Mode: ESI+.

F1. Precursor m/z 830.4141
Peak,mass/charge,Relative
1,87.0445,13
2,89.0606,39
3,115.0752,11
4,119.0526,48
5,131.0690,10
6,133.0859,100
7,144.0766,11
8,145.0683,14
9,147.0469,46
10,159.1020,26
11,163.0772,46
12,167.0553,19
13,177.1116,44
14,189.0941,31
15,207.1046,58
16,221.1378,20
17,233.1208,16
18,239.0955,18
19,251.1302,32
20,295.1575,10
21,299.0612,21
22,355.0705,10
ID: Small ions: 159.1020 C8H15O3+, 89.0606 C4H9O2+, 87.0445 C4H7O2+. No confident formula. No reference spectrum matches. It comes off at 511 s.

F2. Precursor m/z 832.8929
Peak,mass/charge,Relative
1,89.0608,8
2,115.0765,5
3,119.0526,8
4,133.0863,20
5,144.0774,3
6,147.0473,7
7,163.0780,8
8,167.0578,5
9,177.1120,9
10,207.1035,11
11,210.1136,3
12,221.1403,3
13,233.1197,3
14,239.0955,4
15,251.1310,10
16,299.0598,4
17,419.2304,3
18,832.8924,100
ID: Small ions: 89.0608 C4H9O2+. No confident formula. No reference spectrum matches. It comes off at 513 s.

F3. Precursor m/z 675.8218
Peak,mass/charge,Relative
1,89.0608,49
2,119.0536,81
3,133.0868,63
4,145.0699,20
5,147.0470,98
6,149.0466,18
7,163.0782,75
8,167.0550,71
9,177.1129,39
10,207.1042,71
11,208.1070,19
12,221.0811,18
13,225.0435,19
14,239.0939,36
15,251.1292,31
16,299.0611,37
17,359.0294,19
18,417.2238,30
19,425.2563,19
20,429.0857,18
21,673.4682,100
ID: Small ions: 89.0608 C4H9O2+. No confident formula. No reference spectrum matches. It comes off at 519 s.

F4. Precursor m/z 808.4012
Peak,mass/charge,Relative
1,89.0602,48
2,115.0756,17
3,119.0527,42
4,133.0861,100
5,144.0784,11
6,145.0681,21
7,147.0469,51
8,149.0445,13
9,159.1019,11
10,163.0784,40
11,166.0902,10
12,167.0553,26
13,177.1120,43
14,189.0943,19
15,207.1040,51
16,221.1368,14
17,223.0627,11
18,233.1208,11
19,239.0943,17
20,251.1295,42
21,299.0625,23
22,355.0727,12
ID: Small ions: 159.1019 C8H15O3+, 89.0602 C4H9O2+. No confident formula. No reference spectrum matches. It comes off at 512 s.

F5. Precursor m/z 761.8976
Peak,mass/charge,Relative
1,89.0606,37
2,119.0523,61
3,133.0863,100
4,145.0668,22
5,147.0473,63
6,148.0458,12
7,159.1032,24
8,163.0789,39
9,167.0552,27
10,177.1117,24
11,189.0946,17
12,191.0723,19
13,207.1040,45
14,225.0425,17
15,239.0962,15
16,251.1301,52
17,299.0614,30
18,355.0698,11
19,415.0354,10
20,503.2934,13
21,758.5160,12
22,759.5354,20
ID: Small ions: 89.0606 C4H9O2+. No confident formula. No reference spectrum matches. It comes off at 516 s.

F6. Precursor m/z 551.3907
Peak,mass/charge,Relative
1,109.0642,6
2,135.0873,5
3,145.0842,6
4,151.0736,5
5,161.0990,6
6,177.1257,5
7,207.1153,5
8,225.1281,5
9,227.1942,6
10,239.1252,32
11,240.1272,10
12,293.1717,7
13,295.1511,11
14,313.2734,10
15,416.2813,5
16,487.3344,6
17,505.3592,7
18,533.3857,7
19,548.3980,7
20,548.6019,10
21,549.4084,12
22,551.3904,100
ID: Composition C30H56NaO7+; not identified further. Another ion of the same compound would help confirm this. It comes off at 510 s.

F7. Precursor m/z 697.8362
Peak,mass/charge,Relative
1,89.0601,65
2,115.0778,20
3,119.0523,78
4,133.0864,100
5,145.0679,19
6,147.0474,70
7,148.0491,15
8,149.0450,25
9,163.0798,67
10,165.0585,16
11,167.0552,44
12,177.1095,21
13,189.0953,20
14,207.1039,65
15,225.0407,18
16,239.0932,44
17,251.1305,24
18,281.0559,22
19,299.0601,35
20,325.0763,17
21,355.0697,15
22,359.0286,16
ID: Small ions: 89.0601 C4H9O2+. No confident formula. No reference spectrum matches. It comes off at 518 s.

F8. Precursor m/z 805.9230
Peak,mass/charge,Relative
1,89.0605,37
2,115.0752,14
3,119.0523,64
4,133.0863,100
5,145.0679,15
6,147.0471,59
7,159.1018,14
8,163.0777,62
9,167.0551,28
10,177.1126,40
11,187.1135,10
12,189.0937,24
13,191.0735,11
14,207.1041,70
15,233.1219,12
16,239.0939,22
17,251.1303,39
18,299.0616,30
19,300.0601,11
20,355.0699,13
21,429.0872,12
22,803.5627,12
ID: Small ions: 89.0605 C4H9O2+. No confident formula. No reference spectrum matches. It comes off at 513 s.

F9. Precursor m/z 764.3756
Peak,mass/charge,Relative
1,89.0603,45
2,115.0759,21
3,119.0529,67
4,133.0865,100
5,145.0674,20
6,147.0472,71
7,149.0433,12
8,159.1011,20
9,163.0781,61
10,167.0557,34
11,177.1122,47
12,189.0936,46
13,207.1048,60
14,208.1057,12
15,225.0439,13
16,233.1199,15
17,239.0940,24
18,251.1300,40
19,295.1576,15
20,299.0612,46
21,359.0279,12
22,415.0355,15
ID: Small ions: 115.0759 C6H11O2+, 89.0603 C4H9O2+. No confident formula. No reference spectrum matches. It comes off at 515 s.

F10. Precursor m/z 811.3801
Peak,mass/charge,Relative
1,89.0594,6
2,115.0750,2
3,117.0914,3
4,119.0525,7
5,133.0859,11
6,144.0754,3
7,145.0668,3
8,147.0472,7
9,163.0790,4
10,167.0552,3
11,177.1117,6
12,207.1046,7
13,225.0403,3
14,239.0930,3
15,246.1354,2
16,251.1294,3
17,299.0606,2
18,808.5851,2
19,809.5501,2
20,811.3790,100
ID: Small ions: 117.0914 C6H13O2+, 89.0594 C4H9O2+. No confident formula. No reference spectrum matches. It comes off at 513 s.

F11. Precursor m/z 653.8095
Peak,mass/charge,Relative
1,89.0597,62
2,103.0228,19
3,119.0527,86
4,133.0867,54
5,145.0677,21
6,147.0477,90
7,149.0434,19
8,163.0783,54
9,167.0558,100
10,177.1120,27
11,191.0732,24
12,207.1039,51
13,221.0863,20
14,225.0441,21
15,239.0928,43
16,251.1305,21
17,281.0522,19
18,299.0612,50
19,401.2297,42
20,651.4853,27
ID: Small ions: 89.0597 C4H9O2+. No confident formula. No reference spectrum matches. It comes off at 520 s.

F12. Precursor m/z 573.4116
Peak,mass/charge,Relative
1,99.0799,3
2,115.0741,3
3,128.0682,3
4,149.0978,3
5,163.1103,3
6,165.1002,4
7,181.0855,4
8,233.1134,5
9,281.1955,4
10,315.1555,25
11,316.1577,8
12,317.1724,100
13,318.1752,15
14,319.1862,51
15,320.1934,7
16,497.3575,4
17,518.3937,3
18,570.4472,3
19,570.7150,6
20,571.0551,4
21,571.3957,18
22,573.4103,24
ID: Likely formula C33H58O6 ([M+Na]+, ion C33H58NaO6+). This scan alone may not settle the call. Confidence 0.84. It comes off at 521 s.
Assigned peaks: 573.4103 = C33H58NaO6+ (precursor); 319.1862 = C17H28NaO4+; 317.1724 = C17H26NaO4+; 315.1555 = C17H24NaO4+; 233.1134 = C12H18NaO3+

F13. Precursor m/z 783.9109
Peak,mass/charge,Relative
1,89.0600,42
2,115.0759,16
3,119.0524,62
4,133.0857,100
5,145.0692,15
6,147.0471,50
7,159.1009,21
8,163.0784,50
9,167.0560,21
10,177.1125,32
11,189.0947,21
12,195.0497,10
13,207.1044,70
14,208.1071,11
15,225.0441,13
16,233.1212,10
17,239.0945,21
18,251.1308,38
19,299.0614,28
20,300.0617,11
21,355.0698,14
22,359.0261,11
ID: Small ions: 115.0759 C6H11O2+, 89.0600 C4H9O2+. No confident formula. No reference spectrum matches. It comes off at 514 s.

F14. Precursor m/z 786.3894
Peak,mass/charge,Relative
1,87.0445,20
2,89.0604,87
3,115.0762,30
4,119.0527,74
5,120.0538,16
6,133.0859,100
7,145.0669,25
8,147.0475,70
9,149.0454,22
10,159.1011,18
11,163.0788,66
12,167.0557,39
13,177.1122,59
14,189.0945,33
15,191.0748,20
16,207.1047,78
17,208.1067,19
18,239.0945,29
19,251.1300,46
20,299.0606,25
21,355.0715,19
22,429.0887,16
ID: Small ions: 115.0762 C6H11O2+, 89.0604 C4H9O2+, 87.0445 C4H7O2+. No confident formula. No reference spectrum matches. It comes off at 514 s.

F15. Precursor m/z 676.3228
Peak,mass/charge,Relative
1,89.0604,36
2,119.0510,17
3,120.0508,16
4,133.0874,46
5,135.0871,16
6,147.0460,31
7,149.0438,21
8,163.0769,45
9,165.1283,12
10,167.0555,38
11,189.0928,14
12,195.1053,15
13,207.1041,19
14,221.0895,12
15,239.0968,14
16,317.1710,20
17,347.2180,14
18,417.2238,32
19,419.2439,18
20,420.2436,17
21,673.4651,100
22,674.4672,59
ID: Small ions: 165.1283 C11H17O+, 89.0604 C4H9O2+. No confident formula. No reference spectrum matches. It comes off at 520 s.

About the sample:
Organism or sample type: Homo sapiens
Mass spectrometer: maXis
Study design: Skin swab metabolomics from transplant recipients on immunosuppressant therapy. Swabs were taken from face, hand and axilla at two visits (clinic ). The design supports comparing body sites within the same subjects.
Sample: material: face skin swab; side: Left; clinical group: transplant recipients, chronic illness; method: reverse phase C18, ESI positive, maXis Impact HD; extract: methanol 100%; time: clinic visit; treatment: immunosuppressant therapy after organ transplant
Study: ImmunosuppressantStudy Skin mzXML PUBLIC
